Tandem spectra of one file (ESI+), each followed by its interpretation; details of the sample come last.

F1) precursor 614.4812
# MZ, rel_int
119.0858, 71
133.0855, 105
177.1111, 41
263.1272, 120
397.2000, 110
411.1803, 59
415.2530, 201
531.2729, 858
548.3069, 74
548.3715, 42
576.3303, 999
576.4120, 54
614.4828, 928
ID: Ion C31H68NO10+, likely [M+NH4]+ of C31H64O10; structure open. Some main peaks are unassigned, so the spectrum may be mixed. It comes off at 124 s.

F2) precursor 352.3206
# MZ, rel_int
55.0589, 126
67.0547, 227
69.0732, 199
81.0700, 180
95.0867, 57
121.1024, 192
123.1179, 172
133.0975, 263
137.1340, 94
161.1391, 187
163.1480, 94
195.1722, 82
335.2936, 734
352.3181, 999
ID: Ion formula probably C22H42NO2+. It comes off at 125 s.
Peaks: 352.3181 precursor | 335.2936 C22H39O2+ | 163.1480 C12H19+ | 123.1179 C9H15+ | 121.1024 C9H13+ | 95.0867 C7H11+ | 81.0700 C6H9+ | 67.0547 C5H7+

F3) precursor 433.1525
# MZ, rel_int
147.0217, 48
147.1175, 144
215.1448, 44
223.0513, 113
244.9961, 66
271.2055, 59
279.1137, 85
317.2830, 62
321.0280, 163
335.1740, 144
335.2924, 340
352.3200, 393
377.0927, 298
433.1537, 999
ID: Mass differences fit C4H8 to 377.0927, H3PO4 to 335.1740. Small ions: 147.1175 C11H15+. No formula scored well. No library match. It comes off at 125 s.

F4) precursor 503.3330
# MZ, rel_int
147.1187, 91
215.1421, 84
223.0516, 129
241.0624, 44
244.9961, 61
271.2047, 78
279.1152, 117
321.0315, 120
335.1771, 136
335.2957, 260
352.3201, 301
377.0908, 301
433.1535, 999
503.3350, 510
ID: The ion is C25H52KO7+. Another ion of the same compound would help confirm this. Some main peaks are unassigned, so the spectrum may be mixed. It comes off at 125 s.

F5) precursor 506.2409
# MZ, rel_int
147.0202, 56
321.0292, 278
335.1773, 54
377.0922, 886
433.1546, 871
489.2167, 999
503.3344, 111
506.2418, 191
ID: Ion C23H42NO7P2+, likely [M+NH4]+ of C23H38O7P2; structure open. It comes off at 126 s.
Peaks: 506.2418 precursor | 489.2167 C23H39O7P2+ | 433.1546 C19H31O7P2+ | 377.0922 C15H23O7P2+ | 321.0292 C11H15O7P2+ | 147.0202 C5H8O3P+
Structure candidates for C23H38O7P2 [M+NH4]+, most likely first: CC(C)(C)c1cc(C(C)(C)C)c(OP2OCC3(CO2)COP(=O)(O)OC3)c(C(C)(C)C)c1 (in silico) 18% | other 82%

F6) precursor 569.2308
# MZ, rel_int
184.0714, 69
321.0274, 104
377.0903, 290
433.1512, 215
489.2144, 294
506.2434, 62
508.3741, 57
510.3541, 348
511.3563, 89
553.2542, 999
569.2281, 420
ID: Ion formula probably C33H38KO6+. Another ion of the same compound would help confirm this. Some main peaks are unassigned, so the spectrum may be mixed. It comes off at 126 s.

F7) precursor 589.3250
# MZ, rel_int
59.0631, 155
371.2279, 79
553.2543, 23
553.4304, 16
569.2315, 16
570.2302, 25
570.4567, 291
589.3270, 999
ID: Ion formula probably C35H45N2O6+. Another ion of the same compound would help confirm this. It comes off at 127 s.

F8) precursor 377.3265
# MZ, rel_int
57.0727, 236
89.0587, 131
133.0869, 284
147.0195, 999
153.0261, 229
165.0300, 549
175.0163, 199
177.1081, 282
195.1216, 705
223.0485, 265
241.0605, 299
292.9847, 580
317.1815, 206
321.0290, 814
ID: Ion C21H45O5+, likely [M+H]+ of C21H44O5; structure open. Some main peaks are unassigned, so the spectrum may be mixed. It comes off at 130 s.

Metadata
Sample origin: Homo sapiens
Run details: material: plasma
Project: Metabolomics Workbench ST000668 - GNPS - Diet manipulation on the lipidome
